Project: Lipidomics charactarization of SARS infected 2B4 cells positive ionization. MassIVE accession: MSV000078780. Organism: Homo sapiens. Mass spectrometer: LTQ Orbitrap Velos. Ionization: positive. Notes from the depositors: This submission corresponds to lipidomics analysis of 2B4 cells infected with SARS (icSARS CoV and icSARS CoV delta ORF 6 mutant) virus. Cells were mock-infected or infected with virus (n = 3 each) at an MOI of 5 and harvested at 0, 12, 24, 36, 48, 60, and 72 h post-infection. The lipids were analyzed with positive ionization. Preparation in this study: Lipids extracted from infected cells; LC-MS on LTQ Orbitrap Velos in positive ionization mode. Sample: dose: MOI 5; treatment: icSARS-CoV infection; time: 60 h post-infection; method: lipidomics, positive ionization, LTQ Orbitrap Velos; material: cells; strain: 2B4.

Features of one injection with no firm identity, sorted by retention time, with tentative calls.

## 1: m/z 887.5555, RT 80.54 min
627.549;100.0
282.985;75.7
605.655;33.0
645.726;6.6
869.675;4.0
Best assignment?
Tentatively the lipid PI 38:4 (C47H83O13P, [M+H]+). This scan alone may not settle the call.

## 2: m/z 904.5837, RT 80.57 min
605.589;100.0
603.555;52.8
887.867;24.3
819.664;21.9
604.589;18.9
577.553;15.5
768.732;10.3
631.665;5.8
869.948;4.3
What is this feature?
Probably PI 38:4, C47H83O13P, as [M+NH4]+. This scan alone may not settle the call.
Peak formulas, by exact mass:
  577.553 = C38H73O3+
  605.589 = C40H77O3+
  631.665 = C44H87O+

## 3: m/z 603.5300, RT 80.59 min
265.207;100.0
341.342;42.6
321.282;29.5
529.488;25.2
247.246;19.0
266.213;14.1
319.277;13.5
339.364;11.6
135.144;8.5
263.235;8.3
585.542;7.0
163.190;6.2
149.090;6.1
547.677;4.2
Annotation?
Best ion formula, uncertain: C39H71O4+. This scan alone may not settle the call.

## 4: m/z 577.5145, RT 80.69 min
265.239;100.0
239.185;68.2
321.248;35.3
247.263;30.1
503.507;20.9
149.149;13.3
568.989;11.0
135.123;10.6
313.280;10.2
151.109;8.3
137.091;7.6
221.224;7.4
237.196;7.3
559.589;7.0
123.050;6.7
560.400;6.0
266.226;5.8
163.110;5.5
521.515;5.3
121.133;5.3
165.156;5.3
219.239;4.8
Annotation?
Best ion formula, uncertain: C37H69O4+. This scan alone may not settle the call.

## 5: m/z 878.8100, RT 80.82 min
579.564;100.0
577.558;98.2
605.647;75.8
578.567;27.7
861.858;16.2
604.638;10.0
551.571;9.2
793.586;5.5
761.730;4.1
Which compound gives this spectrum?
Best ion formula, uncertain: C55H108NO6+.
Peak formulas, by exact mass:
  551.571 = C37H75O2+
  577.558 = C38H73O3+
  579.564 = C38H75O3+
  604.638 = C41H82NO+
  761.730 = C50H97O4+ (loss of C5H11NO2)

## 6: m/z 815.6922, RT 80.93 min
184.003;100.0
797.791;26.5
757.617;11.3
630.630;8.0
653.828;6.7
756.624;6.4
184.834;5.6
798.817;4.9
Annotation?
Best ion formula, uncertain: C47H96N2O6P+. This scan alone may not settle the call.

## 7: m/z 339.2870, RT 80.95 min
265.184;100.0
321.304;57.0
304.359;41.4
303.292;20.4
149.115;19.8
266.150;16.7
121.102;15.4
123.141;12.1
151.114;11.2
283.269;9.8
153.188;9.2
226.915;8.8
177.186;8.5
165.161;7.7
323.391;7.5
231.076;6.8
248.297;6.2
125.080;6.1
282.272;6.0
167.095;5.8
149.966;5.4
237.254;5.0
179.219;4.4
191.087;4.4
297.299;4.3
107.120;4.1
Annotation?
Best ion formula, uncertain: C21H39O3+. This scan alone may not settle the call. Some main peaks are unassigned, so the spectrum may be mixed.

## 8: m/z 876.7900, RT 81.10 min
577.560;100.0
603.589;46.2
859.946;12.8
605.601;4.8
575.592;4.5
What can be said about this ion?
Best ion formula, uncertain: C55H106NO6+. This scan alone may not settle the call.
Peak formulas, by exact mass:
  577.560 = C38H73O3+

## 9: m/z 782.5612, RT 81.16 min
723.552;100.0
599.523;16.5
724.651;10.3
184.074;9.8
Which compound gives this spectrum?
Tentatively the lipid PC 36:4 (C44H80NO8P, [M+H]+). This scan alone may not settle the call.

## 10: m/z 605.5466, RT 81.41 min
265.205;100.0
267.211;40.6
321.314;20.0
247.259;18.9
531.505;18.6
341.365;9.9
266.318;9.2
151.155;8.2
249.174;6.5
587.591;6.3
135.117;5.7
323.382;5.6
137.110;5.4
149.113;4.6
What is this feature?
Best ion formula, uncertain: C39H73O4+. This scan alone may not settle the call.

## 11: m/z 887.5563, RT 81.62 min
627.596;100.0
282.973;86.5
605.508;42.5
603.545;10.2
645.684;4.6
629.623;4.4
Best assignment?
Best ion formula, uncertain: C47H84O13P+. This scan alone may not settle the call.
Peak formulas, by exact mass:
  629.623 = C43H81O2+

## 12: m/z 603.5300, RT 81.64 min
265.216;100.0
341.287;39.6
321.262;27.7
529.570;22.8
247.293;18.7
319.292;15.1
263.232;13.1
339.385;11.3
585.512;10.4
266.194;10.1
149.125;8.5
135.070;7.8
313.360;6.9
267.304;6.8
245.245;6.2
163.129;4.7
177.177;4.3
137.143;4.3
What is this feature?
Best ion formula, uncertain: C39H71O4+. This scan alone may not settle the call.

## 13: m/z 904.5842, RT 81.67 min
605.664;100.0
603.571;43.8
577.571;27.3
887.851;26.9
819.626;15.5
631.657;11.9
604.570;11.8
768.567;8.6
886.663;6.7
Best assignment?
Best ion formula, uncertain: C47H87NO13P+.

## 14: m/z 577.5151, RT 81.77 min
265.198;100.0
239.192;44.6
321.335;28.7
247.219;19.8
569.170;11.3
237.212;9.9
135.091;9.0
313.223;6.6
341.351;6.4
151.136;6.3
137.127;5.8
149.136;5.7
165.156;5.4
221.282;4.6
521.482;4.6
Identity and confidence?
Ion formula C37H69O4+; adduct and structure open. This scan alone may not settle the call.

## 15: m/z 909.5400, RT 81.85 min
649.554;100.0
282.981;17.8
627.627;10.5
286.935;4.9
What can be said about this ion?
Probably PI 38:4, C47H83O13P, as [M+Na]+. This ion alone may not settle the call.

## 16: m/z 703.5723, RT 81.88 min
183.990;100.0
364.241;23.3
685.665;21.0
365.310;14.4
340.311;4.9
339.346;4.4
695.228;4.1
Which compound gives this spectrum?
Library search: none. Ranked ion formulas (unconfirmed): C39H80N2O6P+ (71% of fragment height).
